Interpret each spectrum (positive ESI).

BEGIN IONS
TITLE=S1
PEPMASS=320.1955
108.0830 25
126.0911 11 C7H12NO+
132.0806 13 C9H10N+
134.0960 12 C9H12N+
135.0928 21
138.0523 8
144.0798 8 C10H10N+
146.0592 8 C9H8NO+
147.0887 9
148.0792 8
150.0887 13
160.0771 18
166.0859 12 C9H12NO2+
168.1011 17 C9H14NO2+
177.1019 37 C10H13N2O+
178.0863 11 C10H12NO2+
195.1123 100 C10H15N2O2+
196.1153 16
228.1294 8
229.1348 10 C14H17N2O+ (C3H9NO2 lost)
231.1185 8
243.0983 8
246.1343 14
258.1547 9
259.1010 9
301.1536 20
303.1671 9
320.1964 31 C17H26N3O3+ (precursor)
END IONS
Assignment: C17H26N3O3+; most likely C17H25N3O3 as [M+H]+. No structure assigned. Estimated probability 0.80. Observed at 4.0 min.

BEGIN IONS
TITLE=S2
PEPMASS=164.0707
45.9925 6
88.0801 7
91.0542 17 C7H7+ (C2H3NO2 lost)
93.0569 6
94.0615 6
107.0551 5
108.0427 6
108.0813 14 C7H10N+ (C2O2 lost)
109.0847 6
117.0595 5
120.0455 5
121.0542 5
122.0597 14 C7H8NO+ (C2H2O lost)
123.0508 9
124.0893 7
127.0595 5
134.0606 10 C8H8NO+ (CH2O lost)
135.0730 6
136.0760 100 C8H10NO+ (CO lost)
136.1030 7
137.0798 14
138.0603 8
138.1071 6
140.9870 6
144.0495 7
145.0762 5
152.0618 5
164.0716 6 C9H10NO2+ (precursor)
END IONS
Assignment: C9H10NO2+; most likely C9H9NO2 as [M+H]+. No structure assigned. Estimated probability 0.78. Observed at 4.1 min.

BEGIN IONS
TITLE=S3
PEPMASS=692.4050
99.0463 15
111.0453 13
117.0913 6 C6H13O2+
125.0599 8 C7H9O2+
131.0701 10 C6H11O3+
133.0861 100 C6H13O3+
137.0609 8
155.0704 36 C8H11O3+
173.0805 13 C8H13O4+
175.0953 14
177.1122 40 C8H17O4+
180.0999 9
199.0969 12 C10H15O4+
212.0917 6 C10H14NO4+
217.1045 6
219.1278 7
221.1373 8 C10H21O5+
239.1489 7 C10H23O6+
243.1225 10 C12H19O5+
261.1305 9
287.1487 15 C14H23O6+
305.1569 11
331.1740 7 C16H27O7+
347.1615 6
349.1865 9 C16H29O8+
675.3764 36 C30H59O16+ (NH3 lost)
676.3792 16
692.4049 16 C30H62NO16+ (precursor)
END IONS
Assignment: Ion formula probably C30H62NO16+. Estimated probability 0.52. Observed at 4.0 min.

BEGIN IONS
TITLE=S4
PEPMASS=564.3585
89.0618 4
116.0716 4
131.0710 5 C6H11O3+
133.0867 100 C6H13O3+
134.0910 10
135.1002 4
164.0700 6 C9H10NO2+
175.0952 6
177.1127 49 C8H17O4+
178.1161 12
180.1014 9 C10H14NO2+
196.0966 4 C10H14NO3+
198.0752 5 C9H12NO4+
213.1234 4
219.1156 4 C17H15+
221.1378 14 C10H21O5+
265.1622 4
309.1861 7 C21H25O2+
323.1505 4
327.1995 4 C14H31O8+
377.1578 4
445.2262 6
503.2986 6
547.3299 31 C24H51O13+ (NH3 lost)
548.3311 10
562.2594 5
564.3568 5 C24H54NO13+ (precursor)
END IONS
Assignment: [M+NH4]+ of C24H50O13, probably dodecaethylene glycol, OCCOCCOCCOCCOCCOCCOCCOCCOCCOCCOCCOCCO. Estimated probability 0.78. Observed at 3.8 min.
Candidates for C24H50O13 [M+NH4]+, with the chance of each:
  78% dodecaethylene glycol, OCCOCCOCCOCCOCCOCCOCCOCCOCCOCCOCCOCCO
  22% something else

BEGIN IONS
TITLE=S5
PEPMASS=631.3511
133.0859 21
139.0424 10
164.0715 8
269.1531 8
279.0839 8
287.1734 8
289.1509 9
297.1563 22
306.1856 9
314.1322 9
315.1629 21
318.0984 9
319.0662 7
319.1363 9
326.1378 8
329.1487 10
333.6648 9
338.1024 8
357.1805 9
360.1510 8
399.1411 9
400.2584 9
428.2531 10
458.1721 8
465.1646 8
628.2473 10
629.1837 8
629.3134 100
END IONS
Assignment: Ion formula probably C28H55O15+. Another ion of the same compound would help confirm this. Observed at 3.9 min.

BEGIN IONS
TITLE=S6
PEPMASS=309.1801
114.0554 15 C5H8NO2+
120.0816 11 C8H10N+
122.0606 13 C7H8NO+
123.0686 10
124.0760 17 C7H10NO+
126.0913 85 C7H12NO+
134.0978 8
136.0759 63 C8H10NO+
138.0921 90 C8H12NO+
139.0952 17
148.0743 11
148.1171 9
150.0957 10
152.0707 12 C8H10NO2+
164.0714 60 C9H10NO2+
166.0861 100 C9H12NO2+
168.1012 13 C9H14NO2+
175.1222 9 C11H15N2+
177.1021 10 C10H13N2O+
193.0926 14
204.0998 14
228.0748 11
238.0383 8
249.1586 12 C14H21N2O2+ (C2H4O2 lost)
261.0980 10
263.1768 16 C15H23N2O2+ (CH2O2 lost)
291.1679 46
292.1722 10
END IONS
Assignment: The ion is C16H25N2O4+. A better scan would help confirm this. Estimated probability 0.97. Observed at 4.1 min.

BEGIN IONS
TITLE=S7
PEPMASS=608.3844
131.0697 7 C6H11O3+
133.0865 100 C6H13O3+
134.0889 7
175.0962 8 C8H15O4+
177.1117 68 C8H17O4+
178.1159 4
180.1006 6
219.1201 5
221.1370 17 C10H21O5+
265.1656 7 C12H25O6+
309.1878 5
320.1994 6 C22H26NO+
353.2133 5
591.3541 25
592.3522 10 C25H54NO14+ (CH4 lost)
608.3788 10 C26H58NO14+ (precursor)
END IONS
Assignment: [M+NH4]+ of C26H54O14, probably HO-PEG13-OH, OCCOCCOCCOCCOCCOCCOCCOCCOCCOCCOCCOCCOCCO. Estimated probability 0.71. Observed at 3.9 min.
Candidates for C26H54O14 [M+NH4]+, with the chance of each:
  71% HO-PEG13-OH, OCCOCCOCCOCCOCCOCCOCCOCCOCCOCCOCCOCCOCCO
  29% something else

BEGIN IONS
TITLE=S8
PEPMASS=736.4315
99.0461 18
111.0457 16
125.0613 11
133.0869 100
134.0910 12
137.0604 13 C8H9O2+
151.0958 12 C6H15O4+
155.0697 43 C8H11O3+
164.0702 26 C9H10NO2+
175.0954 10 C8H15O4+
177.1116 74 C8H17O4+
182.0805 73 C9H12NO3+
195.1224 13 C8H19O5+
199.0959 21 C10H15O4+
217.1031 15
221.1366 13
243.1213 14 C12H19O5+
265.1617 12
287.1486 12 C14H23O6+
305.1605 14 C14H25O7+
331.1727 12
347.1573 24 C15H25NO8+•
349.1848 12 C16H29O8+
393.2147 13 C21H31NO6+•
413.2299 10
719.4019 59 C32H63O17+ (NH3 lost)
720.4063 26
736.4296 28 C32H66NO17+ (precursor)
END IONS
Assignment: The ion is C32H66NO17+. Estimated probability 0.92. Observed at 4.1 min.

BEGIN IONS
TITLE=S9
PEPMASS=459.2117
126.0898 9
133.0654 9 C9H9O+
136.0751 5 C8H10NO+
149.0600 6 C9H9O2+
156.0766 12
164.0701 13 C9H10NO2+
180.1011 20 C10H14NO2+
182.0824 9
201.1200 6
206.1184 6 C12H16NO2+
285.1135 5 C17H17O4+
293.1241 6
300.1136 6
304.1280 7
307.1328 7 C20H19O3+
311.0909 46 C18H15O5+
312.0925 12
328.0950 13 C21H14NO3+
333.1419 5
371.1113 100 C20H19O7+ (C4H12N2 lost)
372.1125 14
373.1137 6
429.2124 7
442.1845 20 C24H28NO7+ (NH3 lost)
443.1931 6
444.1774 7
457.2108 9
459.2124 11
END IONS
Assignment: Ion formula probably C24H31N2O7+. Estimated probability 0.61. Observed at 4.1 min.

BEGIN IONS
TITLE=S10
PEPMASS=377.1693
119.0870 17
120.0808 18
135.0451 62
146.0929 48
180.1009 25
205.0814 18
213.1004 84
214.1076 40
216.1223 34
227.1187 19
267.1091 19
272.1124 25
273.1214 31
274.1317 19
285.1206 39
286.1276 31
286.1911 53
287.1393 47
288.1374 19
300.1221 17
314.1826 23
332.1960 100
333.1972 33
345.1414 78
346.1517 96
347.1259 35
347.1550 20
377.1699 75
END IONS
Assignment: Fragments with one fitting formula: 120.0808 C8H10N+. No formula scored well. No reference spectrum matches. Observed at 3.8 min.

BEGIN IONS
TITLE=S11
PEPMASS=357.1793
96.0444 79 C5H6NO+
103.0539 33 C8H7+
107.0514 26
120.0814 88 C8H10N+
126.0910 34 C7H12NO+
128.0513 33
130.0637 21
131.0503 24
136.0770 39
144.0818 33
146.0595 100 C9H8NO+
150.0370 24
151.0399 21 C8H7O3+
152.0687 22
162.0549 49 C9H8NO2+
164.0732 33
164.1326 21
166.0859 68 C9H12NO2+
180.0653 34 C9H10NO3+
194.0823 23 C10H12NO3+
195.1093 22
214.1199 22
253.1038 23
291.1709 31 C16H23N2O3+ (C4H2O lost)
310.1890 51
327.1930 24
355.1670 44
357.1790 88 C20H25N2O4+ (precursor)
END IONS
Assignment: C20H25N2O4+; most likely C20H24N2O4 as [M+H]+. No structure assigned. Estimated probability 0.73. Observed at 3.9 min.

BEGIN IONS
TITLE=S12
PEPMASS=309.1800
122.0598 7 C7H8NO+
123.0442 14 C7H7O2+
124.0750 16 C7H10NO+
126.0918 26 C7H12NO+
127.0930 6
130.0658 7 C9H8N+
136.0757 55 C8H10NO+
137.0784 12
138.0911 57 C8H12NO+
139.0954 11
143.0862 7 C11H11+
147.0370 7
148.0784 8
152.0728 13
164.0711 100 C9H10NO2+
165.0718 17
166.0855 44 C9H12NO2+
167.0896 6
178.1200 7
191.0692 7 C11H11O3+
195.1127 7 C10H15N2O2+
222.1150 7
238.0953 7
261.1017 11
263.1408 7
263.1720 10
291.1687 12 C16H23N2O3+ (H2O lost)
309.1822 16 C16H25N2O4+ (precursor)
END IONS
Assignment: Ion formula probably C16H25N2O4+. A better scan would help confirm this. Estimated probability 0.85. Observed at 4.1 min.

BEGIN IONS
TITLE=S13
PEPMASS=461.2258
120.0823 18
133.0660 37
137.0600 77 C8H9O2+
161.0599 22 C10H9O2+
180.1026 26 C10H14NO2+
183.0684 16 C12H9NO+•
191.0702 21 C11H11O3+
201.1182 21
203.0704 16 C12H11O3+
253.0863 35 C16H13O3+
280.1479 17
285.1125 95 C17H17O4+
286.1086 35 C16H16NO4+
289.1208 21
306.1331 16 C16H20NO5+
307.1289 44 C15H19N2O5+
309.0663 15
309.1098 22 C14H17N2O6+
327.1224 70 C19H19O5+
328.1220 30 C21H16N2O2+•
345.1308 47
346.1359 19
355.1156 19
398.1830 16 C22H26N2O5+•
444.1988 48
445.2050 19
446.3236 100
459.2213 19
END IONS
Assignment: Ion formula probably C24H33N2O7+. A better scan would help confirm this. Estimated probability 0.78. Observed at 3.9 min.

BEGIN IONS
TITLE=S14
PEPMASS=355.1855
126.0913 11 C7H12NO+
136.0762 11 C8H10NO+
138.0546 9 C7H8NO2+
148.0402 4 C8H6NO2+
152.0702 13 C8H10NO2+
164.0676 5
166.0481 9
180.0654 32 C9H10NO3+
181.0688 4
184.0604 7 C8H10NO4+
194.0799 15
196.0967 100 C10H14NO3+
197.1010 10
198.0754 30 C9H12NO4+
199.0805 5
212.0928 8 C10H14NO4+
END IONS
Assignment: Ion formula probably C17H27N2O6+. A better scan would help confirm this. Estimated probability 0.72. Observed at 4.0 min.

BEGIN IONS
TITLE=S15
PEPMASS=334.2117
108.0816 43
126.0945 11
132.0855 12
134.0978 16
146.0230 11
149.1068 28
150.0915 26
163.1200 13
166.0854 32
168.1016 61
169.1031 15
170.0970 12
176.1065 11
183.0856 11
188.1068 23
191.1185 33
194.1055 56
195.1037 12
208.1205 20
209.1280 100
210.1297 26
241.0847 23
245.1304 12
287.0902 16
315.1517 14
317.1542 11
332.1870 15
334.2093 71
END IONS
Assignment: Fragments with one fitting formula: 170.0970 C12H12N+, 150.0915 C9H12NO+, 149.1068 C9H13N2+, 108.0816 C7H10N+. Formula candidates: C18H28N3O3+ (68% of fragment height). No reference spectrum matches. Observed at 4.0 min.

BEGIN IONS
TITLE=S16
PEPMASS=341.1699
108.0454 7
126.0920 22 C7H12NO+
136.0760 56 C8H10NO+
137.0810 6
138.0905 10 C8H12NO+
148.0785 6
152.0714 12 C8H10NO2+
164.0704 100 C9H10NO2+
165.0729 13
166.0817 6
169.1015 6 C13H13+
179.1176 6 C10H15N2O+
180.1019 8 C10H14NO2+
182.0811 27 C9H12NO3+
194.1164 8 C11H16NO2+
196.0971 21 C10H14NO3+
197.0789 7
198.1116 9 C10H16NO3+
208.0967 5 C11H14NO3+
211.0731 8
212.1281 9 C11H18NO3+
214.1075 16 C10H16NO4+
266.1164 8
289.1542 6
298.1429 5
339.1399 5
339.1795 8
341.1749 10
END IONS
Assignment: Ion formula probably C16H25N2O6+. Estimated probability 0.57. Observed at 3.8 min.

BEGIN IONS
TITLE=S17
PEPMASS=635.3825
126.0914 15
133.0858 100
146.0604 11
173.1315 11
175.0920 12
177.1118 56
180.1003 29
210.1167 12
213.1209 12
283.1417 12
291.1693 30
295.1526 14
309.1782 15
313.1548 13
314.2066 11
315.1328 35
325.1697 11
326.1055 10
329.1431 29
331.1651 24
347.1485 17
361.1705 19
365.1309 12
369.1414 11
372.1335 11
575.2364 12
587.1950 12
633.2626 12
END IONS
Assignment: Ion formula probably C28H59O15+. A better scan would help confirm this. Observed at 4.0 min.

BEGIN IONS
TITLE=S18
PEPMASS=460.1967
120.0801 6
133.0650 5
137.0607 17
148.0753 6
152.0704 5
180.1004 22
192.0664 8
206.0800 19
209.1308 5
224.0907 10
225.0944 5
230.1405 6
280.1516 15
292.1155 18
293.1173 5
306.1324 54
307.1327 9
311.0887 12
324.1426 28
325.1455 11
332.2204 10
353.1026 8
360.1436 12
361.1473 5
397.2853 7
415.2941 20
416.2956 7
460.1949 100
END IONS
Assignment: Fragments with one fitting formula: 137.0607 C8H9O2+, 120.0801 C8H10N+. No formula scored well. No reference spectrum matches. Observed at 3.9 min.

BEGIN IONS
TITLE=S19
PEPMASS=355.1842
120.0792 26
122.0591 27 C7H8NO+
126.0903 28 C7H12NO+
146.0594 43 C9H8NO+
150.0901 30
152.0709 48 C8H10NO2+
153.0723 21
166.0844 25
174.0888 25
177.0560 23
180.1024 23 C10H14NO2+
192.0678 24 C13H8N2+•
193.1113 23
194.0808 100 C10H12NO3+
195.1139 24 C10H15N2O2+
204.1017 33 C12H14NO2+
207.1101 28
209.1318 26 C16H17+
210.1321 25
212.0863 31
213.1293 22
257.1282 51 C15H17N2O2+ (C2H10O4 lost)
273.1537 21
294.1105 21 C15H18O6+•
311.1720 27 C16H25NO5+•
337.1552 21
338.1312 22
353.2078 26
END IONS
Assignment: Ion formula probably C17H27N2O6+. A better scan would help confirm this. Estimated probability 0.73. Observed at 4.0 min.

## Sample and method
Species: Homo sapiens
Instrument: maXis
Study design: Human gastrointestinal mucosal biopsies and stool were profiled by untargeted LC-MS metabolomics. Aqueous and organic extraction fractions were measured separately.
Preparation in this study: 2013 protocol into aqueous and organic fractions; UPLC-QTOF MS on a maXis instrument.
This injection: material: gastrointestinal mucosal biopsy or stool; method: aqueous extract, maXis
Data set: Human dataset
Keywords: Human, Gastrointestinal tract
